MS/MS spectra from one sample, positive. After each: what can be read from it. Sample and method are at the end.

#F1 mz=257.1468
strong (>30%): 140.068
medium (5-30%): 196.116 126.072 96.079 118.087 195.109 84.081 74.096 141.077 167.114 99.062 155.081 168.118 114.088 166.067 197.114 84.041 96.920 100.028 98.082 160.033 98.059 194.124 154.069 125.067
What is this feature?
Small ions: 118.087 C5H12NO2+, 84.081 C5H10N+, 74.096 C4H12N+. Often a marker: 84.081 (lysine or pipecolate immonium); isomers are possible. No confident formula. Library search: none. RT 17 s.

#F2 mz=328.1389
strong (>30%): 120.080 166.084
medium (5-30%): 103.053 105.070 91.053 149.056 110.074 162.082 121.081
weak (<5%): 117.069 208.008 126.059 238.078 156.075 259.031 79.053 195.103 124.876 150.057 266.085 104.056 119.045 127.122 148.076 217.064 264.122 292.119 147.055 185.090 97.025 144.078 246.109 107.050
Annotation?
Ion C15H22NO7+, likely [M+H]+ of C15H21NO7; structure open. Confidence 0.78. RT 46 s.
Annotated peaks: 91.053 C7H7+; 103.053 C8H7+; 105.070 C8H9+; 117.069 C9H9+; 120.080 C8H10N+

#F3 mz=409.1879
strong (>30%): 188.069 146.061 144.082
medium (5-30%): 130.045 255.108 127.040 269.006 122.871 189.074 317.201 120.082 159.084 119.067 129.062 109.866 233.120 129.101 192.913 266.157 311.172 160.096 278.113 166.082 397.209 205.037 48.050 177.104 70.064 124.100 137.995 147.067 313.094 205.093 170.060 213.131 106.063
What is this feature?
Best ion formula, uncertain: C22H25N4O4+. RT 134 s.

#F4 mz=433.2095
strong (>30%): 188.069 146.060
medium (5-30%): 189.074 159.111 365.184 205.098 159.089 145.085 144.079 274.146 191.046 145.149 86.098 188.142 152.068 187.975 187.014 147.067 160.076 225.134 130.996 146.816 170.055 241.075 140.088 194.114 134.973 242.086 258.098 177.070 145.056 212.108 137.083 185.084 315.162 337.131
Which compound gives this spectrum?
Ion C21H29N4O6+, likely [M+H]+ of C21H28N4O6; structure open. This scan alone may not settle the call. Confidence 0.75. RT 143 s.
Candidates for C21H28N4O6 [M+H]+, with the chance of each: CC(C)C(NC(=O)C(N)CCC(=O)NC(Cc1c[nH]c2ccccc12)C(=O)O)C(=O)O (in silico) (4%); CC(C)C(NC(=O)C(N)CCC(=O)O)C(=O)NC(Cc1c[nH]c2ccccc12)C(=O)O (3%); CC(C)(C)OC(=O)NC(CCC(=O)NC(Cc1c[nH]c2ccccc12)C(=O)O)C(N)=O (3%); not listed (90%)
Annotated peaks: 144.079 C10H10N+; 145.085 C7H13O3+; 146.060 C9H8NO+; 147.067 C7H7N4+; 159.111 C7H15N2O2+; 160.076 C10H10NO+; 170.055 C6H8N3O3+; 177.070 C14H9+; 188.142 C13H18N+; 191.046 C9H7N2O3+; 194.114 C6H16N3O4+; 205.098 C11H13N2O2+; 258.098 C11H16NO6+ (loss of C10H13N3); 337.131 C18H17N4O3+ (loss of C3H12O3); 365.184 C17H25N4O5+ (loss of C4H4O)

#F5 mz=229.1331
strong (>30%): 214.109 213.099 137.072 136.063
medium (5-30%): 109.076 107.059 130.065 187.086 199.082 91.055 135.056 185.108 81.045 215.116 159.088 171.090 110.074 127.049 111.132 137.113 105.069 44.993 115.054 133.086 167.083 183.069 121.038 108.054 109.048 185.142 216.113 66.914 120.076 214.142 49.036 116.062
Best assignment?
Best ion formula, uncertain: C14H17N2O+. RT 294 s.

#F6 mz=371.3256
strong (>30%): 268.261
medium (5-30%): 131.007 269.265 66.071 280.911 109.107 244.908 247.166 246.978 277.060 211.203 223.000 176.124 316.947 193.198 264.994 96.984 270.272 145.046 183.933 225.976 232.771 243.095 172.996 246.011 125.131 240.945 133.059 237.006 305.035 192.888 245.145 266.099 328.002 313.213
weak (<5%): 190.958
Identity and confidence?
The ion is C21H43N2O3+. This scan alone may not settle the call. Some main peaks are unassigned, so the spectrum may be mixed. RT 365 s.

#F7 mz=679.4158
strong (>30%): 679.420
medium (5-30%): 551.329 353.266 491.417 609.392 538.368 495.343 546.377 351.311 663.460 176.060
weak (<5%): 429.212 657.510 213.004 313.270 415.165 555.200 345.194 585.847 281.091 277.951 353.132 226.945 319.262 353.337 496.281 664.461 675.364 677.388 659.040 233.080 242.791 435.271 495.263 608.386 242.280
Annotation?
Best ion formula, uncertain: C39H60NaO8+. Another ion of the same compound would help confirm this. RT 511 s.

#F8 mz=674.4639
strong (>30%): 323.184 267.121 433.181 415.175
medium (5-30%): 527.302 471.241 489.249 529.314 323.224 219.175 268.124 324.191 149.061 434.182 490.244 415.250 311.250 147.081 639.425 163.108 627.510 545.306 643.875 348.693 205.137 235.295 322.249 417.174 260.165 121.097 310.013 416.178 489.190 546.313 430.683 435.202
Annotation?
[M+NH4]+ of C39H60O8, probably CC(C)(C)c1cc(CCC(=O)OCC(CO)(CO)COC(=O)CCc2cc(C(C)(C)C)c(O)c(C(C)(C)C)c2)cc(C(C)(C)C)c1O. Confidence 0.75. RT 513 s.
Candidates for C39H60O8 [M+NH4]+, with the chance of each: CC(C)(C)c1cc(CCC(=O)OCC(CO)(CO)COC(=O)CCc2cc(C(C)(C)C)c(O)c(C(C)(C)C)c2)cc(C(C)(C)C)c1O (75%); not listed (25%)
Annotated peaks: 147.081 C10H11O+; 219.175 C15H23O+ (*Cc1cc(C(C)(C)C)c(O)c(C(C)(C)C)c1); 260.165 C16H22NO2+; 267.121 C14H19O5+; 323.184 C18H27O5+; 433.181 C23H29O8+; 435.202 C23H31O8+; 489.249 C27H37O8+ (loss of C12H27N); 490.244 C26H36NO8+ (loss of C13H28); 529.314 C31H45O7+ (loss of C8H19NO); 545.306 C31H45O8+ (loss of C8H19N); 639.425 C39H59O7+ (loss of H2O + NH3)

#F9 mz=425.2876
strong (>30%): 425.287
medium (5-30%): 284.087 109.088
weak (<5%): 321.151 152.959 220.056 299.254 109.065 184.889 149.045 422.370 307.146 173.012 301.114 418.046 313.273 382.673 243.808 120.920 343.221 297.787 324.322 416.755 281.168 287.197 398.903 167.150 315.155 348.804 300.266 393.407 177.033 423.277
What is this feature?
Best ion formula, uncertain: C22H42NaO6+. This scan alone may not settle the call. RT 518 s.

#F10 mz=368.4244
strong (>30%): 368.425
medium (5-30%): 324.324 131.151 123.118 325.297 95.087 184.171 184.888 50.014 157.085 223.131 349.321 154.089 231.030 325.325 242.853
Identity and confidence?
Best ion formula, uncertain: C25H54N+. This scan alone may not settle the call. RT 541 s.

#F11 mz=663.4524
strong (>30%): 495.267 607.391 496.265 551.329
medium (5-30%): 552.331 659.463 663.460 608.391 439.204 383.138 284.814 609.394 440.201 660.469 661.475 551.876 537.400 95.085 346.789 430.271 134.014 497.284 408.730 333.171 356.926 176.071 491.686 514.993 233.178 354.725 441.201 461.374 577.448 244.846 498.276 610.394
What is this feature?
[M+H]+ of C42H63O4P, probably Tris(2,4-di-tert-butylphenyl)phosphate, CC(C)(C)c1ccc(OP(=O)(Oc2ccc(C(C)(C)C)cc2C(C)(C)C)Oc2ccc(C(C)(C)C)cc2C(C)(C)C)c(C(C)(C)C)c1. Class: Organic phosphoric acids and derivatives. Confidence 0.83. RT 573 s.
Candidates for C42H63O4P [M+H]+, with the chance of each: Tris(2,4-di-tert-butylphenyl)phosphate, CC(C)(C)c1ccc(OP(=O)(Oc2ccc(C(C)(C)C)cc2C(C)(C)C)Oc2ccc(C(C)(C)C)cc2C(C)(C)C)c(C(C)(C)C)c1 (83%); tris(2,6-ditert-butylphenyl) phosphate, CC(C)(C)c1cccc(C(C)(C)C)c1OP(=O)(Oc1c(C(C)(C)C)cccc1C(C)(C)C)Oc1c(C(C)(C)C)cccc1C(C)(C)C (4%); CC(C)(C)c1cc(OP(=O)(Oc2ccc(C(C)(C)C)cc2C(C)(C)C)Oc2ccc(C(C)(C)C)cc2C(C)(C)C)cc(C(C)(C)C)c1 (4%); not listed (9%)
Annotated peaks: 95.085 C7H11+; 383.138 C22H24O4P+; 439.204 C26H32O4P+; 495.267 C30H40O4P+ (loss of C12H24); 497.284 C30H42O4P+ (loss of C12H22); 551.329 C34H48O4P+ (loss of C8H16); 607.391 C38H56O4P+ (loss of C4H8)

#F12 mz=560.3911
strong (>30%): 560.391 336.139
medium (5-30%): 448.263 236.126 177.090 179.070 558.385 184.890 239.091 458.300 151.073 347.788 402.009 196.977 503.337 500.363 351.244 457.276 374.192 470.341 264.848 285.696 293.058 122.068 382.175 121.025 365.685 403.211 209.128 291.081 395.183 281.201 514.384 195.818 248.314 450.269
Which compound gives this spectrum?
Best ion formula, uncertain: C31H55NNaO6+. This scan alone may not settle the call. RT 577 s.

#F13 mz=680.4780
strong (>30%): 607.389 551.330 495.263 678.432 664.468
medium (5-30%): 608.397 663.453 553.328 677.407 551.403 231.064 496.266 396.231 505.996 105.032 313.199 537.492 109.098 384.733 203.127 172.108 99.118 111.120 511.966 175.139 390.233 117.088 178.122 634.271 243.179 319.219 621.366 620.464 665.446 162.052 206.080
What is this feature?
Best ion formula, uncertain: C42H67NO4P+. Confidence 0.58. RT 579 s.
Annotated peaks: 99.118 C7H15+; 105.032 C7H5O+; 178.122 C11H16NO+; 396.231 C21H35NO4P+; 495.263 C30H40O4P+ (loss of C12H27N); 551.330 C34H48O4P+ (loss of C8H19N); 607.389 C38H56O4P+ (loss of C4H11N); 663.453 C42H64O4P+ (loss of NH3)

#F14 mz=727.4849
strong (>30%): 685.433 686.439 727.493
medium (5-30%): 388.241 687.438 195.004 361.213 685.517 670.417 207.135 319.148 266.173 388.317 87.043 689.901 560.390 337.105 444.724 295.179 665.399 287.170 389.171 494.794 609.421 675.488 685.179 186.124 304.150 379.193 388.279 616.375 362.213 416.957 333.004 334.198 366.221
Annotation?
Neutral losses: C3H6 to 685.433. Small ions: 87.043 C4H7O2+. No confident formula. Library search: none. RT 585 s.

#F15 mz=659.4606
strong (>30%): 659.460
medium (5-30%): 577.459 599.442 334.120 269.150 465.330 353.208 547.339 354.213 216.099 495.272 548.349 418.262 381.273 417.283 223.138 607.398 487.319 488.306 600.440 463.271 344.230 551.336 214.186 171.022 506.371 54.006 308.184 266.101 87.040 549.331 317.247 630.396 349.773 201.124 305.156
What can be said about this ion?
Ion C36H64N2NaO7+, likely [M+Na]+ of C36H64N2O7; structure open. This scan alone may not settle the call. Confidence 0.85. RT 587 s.
Annotated peaks: 201.124 C12H18NaO+; 216.099 C11H15NNaO2+; 266.101 C13H16NO5+; 305.156 C12H26NaO7+; 317.247 C21H33O2+; 463.271 C26H39O7+ (loss of C10H25N2Na); 577.459 C34H61N2O5+ (loss of C2H3NaO2); 659.460 C36H64N2NaO7+ precursor

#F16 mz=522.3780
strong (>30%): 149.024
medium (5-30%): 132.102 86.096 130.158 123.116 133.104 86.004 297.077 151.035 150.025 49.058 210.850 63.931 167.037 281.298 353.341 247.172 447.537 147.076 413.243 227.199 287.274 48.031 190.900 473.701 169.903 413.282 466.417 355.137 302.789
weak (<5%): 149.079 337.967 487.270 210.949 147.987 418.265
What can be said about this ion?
Best ion formula, uncertain: C30H52NO6+. Confidence 0.75. RT 590 s.
Annotated peaks: 86.096 C5H12N+; 123.116 C9H15+; 130.158 C8H20N+; 132.102 C6H14NO2+; 147.987 C3H2NO6+; 149.024 C8H5O3+; 149.079 C6H13O4+; 227.199 C14H27O2+; 287.274 C21H35+; 353.341 C23H45O2+ (loss of C7H7NO4)

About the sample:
Organism or sample type: Staphylococcus aureus
Acquired on: maXis
Preparation in this study: Isolates grown on Todd Hewitt agar plates, extracted and analyzed by LC-MS on a maXis qTOF.
This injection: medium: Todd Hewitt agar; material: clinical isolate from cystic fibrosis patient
Data set: CF Strains Todd Hewitt Agar
